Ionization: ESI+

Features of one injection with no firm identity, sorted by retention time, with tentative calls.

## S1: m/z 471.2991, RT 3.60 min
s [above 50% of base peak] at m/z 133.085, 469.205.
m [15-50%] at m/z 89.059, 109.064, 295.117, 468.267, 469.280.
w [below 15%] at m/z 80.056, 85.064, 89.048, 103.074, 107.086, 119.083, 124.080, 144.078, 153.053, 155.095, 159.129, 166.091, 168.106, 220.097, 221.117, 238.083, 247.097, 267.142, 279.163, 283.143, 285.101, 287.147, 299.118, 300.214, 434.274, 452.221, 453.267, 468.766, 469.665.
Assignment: Best ion formula, uncertain: C21H44NO10+. The selected precursor is its M+1 isotope peak.

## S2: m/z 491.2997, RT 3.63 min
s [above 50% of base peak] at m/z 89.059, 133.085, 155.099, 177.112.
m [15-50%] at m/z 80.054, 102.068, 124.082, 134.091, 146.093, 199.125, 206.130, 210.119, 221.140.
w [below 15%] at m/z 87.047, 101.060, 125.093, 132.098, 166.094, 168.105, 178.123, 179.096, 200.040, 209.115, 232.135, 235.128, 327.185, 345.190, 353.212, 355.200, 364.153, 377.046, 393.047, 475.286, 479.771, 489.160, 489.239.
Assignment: Best ion formula, uncertain: C28H43O7+. A better scan would help confirm this.

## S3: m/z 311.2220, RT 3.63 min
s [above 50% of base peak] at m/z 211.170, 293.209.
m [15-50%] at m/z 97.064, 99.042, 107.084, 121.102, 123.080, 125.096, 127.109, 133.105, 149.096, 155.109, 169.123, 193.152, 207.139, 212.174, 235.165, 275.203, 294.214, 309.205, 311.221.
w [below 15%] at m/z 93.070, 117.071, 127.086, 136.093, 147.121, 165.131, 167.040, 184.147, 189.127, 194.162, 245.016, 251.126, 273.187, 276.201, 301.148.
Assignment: Ion C18H31O4+, likely [M+H]+ of C18H30O4; structure open.

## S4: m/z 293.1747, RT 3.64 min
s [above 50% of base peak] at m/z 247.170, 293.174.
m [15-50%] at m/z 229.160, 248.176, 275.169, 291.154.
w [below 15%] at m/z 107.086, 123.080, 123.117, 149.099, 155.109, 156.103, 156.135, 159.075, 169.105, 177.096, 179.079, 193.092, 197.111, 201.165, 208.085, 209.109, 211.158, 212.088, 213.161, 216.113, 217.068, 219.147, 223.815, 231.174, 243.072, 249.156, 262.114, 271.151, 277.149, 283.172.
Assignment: The ion is C17H25O4+.

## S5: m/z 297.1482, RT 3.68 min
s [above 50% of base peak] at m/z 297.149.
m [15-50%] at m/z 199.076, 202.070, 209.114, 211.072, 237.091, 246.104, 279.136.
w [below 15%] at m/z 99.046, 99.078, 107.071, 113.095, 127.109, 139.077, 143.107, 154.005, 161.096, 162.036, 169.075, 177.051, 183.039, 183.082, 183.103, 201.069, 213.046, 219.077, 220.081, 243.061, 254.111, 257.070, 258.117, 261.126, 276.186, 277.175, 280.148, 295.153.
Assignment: Best ion formula, uncertain: C19H21O3+.

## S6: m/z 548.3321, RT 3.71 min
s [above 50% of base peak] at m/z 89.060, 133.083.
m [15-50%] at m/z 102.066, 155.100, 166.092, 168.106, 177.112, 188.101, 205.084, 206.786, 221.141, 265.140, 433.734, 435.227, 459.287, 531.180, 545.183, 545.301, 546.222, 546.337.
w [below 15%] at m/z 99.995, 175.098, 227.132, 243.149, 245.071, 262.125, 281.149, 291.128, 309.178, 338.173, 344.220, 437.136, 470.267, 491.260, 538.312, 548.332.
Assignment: Small ions: 102.066 C3H8N3O+, 89.060 C4H9O2+. Often a marker: 89.060 (polyethylene glycol unit); isomers are possible. No formula scored well. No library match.

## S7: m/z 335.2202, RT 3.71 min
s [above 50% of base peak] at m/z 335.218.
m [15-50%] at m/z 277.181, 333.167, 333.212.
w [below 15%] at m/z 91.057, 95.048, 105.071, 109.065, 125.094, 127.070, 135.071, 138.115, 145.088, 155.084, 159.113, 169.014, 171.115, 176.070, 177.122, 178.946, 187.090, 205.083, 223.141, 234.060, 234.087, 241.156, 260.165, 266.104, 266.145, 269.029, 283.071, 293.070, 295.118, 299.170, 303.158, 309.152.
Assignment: Small ions: 159.113 C7H15N2O2+, 109.065 C7H9O+, 105.071 C8H9+. No formula scored well. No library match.

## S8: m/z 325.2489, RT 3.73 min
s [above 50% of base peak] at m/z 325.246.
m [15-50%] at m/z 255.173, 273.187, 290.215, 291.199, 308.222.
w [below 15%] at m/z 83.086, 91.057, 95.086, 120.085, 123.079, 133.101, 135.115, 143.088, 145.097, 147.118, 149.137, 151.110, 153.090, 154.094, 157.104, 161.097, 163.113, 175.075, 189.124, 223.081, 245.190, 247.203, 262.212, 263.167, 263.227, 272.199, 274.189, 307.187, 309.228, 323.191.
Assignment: Mass differences fit NH3 to 308.222. Small ions: 145.097 C6H13N2O2+, 133.101 C10H13+, 95.086 C7H11+, 83.086 C6H11+. No formula scored well. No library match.

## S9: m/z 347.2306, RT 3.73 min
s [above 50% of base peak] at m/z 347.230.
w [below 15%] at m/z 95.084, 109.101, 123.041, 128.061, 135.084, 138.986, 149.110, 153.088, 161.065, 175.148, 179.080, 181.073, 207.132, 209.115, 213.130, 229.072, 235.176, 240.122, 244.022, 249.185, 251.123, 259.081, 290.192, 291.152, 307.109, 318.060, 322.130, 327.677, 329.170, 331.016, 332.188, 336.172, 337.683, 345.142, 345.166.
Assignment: The ion is C18H32N2NaO3+. Another ion of the same compound would help confirm this.

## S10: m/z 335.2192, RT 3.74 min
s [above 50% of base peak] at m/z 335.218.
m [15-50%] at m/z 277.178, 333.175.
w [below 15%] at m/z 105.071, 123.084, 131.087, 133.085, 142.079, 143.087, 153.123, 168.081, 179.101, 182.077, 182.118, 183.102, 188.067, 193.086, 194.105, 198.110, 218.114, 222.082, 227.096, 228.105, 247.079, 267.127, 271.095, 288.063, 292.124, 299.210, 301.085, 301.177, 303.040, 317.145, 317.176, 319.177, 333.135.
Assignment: Best ion formula, uncertain: C18H32NaO4+. A better scan would help confirm this.

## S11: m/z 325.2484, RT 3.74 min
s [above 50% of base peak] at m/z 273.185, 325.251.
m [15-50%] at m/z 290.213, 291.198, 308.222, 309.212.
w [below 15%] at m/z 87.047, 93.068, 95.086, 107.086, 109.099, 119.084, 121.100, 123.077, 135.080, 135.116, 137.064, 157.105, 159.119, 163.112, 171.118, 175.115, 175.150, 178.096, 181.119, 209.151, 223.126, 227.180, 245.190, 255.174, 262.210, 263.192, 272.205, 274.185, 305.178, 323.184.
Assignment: Mass differences fit NH3 to 308.222. Small ions: 163.112 C11H15O+, 135.080 C9H11O+, 95.086 C7H11+. No formula scored well. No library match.

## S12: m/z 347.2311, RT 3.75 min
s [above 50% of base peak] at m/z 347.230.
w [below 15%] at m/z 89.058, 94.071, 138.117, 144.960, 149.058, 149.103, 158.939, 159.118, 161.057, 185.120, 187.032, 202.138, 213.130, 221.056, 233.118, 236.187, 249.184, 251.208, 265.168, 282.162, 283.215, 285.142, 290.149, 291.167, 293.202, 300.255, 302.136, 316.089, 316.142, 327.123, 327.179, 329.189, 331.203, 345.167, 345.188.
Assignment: Best ion formula, uncertain: C18H32N2NaO3+. Another ion of the same compound would help confirm this.

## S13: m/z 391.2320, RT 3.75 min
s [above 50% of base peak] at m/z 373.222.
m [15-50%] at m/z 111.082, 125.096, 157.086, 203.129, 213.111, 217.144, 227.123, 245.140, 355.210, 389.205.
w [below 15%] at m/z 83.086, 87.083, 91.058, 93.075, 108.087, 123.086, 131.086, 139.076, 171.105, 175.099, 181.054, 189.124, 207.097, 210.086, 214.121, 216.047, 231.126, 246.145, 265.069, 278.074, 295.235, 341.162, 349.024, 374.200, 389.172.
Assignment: Best ion formula, uncertain: C19H35O8+. A better scan would help confirm this.

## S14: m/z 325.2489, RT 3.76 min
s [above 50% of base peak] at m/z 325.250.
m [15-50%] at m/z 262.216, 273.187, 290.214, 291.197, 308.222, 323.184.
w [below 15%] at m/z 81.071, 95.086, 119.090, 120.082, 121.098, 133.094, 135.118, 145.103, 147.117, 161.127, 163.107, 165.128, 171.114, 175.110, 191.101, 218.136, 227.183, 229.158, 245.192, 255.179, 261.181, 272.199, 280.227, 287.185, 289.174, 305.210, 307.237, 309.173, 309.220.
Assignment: Best ion formula, uncertain: C18H33N2O3+.

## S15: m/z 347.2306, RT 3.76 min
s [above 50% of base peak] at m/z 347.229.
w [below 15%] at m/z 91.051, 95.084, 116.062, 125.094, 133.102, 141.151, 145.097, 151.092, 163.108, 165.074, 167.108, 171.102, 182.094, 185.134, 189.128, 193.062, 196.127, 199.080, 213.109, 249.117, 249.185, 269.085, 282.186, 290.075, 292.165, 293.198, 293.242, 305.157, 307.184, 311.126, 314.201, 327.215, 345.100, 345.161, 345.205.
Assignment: The ion is C18H32N2NaO3+. Another ion of the same compound would help confirm this.

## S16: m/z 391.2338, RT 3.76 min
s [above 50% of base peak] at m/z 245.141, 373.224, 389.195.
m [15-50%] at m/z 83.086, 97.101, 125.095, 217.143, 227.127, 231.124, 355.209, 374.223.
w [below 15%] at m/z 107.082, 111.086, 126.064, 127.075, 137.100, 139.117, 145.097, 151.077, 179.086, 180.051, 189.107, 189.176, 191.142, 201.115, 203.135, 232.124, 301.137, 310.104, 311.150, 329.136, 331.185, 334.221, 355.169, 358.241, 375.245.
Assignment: Best ion formula, uncertain: C19H35O8+. A better scan would help confirm this.
